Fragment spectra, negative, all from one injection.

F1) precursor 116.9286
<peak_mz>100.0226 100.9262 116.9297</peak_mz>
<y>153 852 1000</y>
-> Reads as inorganic or metal-containing ion. A better scan would help confirm this. RT 638 s.

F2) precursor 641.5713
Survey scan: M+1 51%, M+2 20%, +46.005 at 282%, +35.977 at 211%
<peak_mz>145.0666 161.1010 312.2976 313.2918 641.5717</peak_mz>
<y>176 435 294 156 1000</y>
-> Tentative composition C39H77O6-. A better scan would help confirm this. RT 635 s.

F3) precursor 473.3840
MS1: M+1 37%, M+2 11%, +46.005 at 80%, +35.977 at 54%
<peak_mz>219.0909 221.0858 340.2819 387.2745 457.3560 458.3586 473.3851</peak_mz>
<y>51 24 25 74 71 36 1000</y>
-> Composition C27H53O6-; not identified further. A better scan would help confirm this. RT 640 s.

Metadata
Organism or sample type: Asparagopsis taxiformis
Mass spectrometer: Bruker timsTOF
Time: Fall
Sampling year: 2022
Material: gametophyte thalli
Extract: crude extract
This injection: temp: 26; chromatography: Reversed phase; Phenomenex Kinetex C18 (50 x 2.1mm,1.7um)
Data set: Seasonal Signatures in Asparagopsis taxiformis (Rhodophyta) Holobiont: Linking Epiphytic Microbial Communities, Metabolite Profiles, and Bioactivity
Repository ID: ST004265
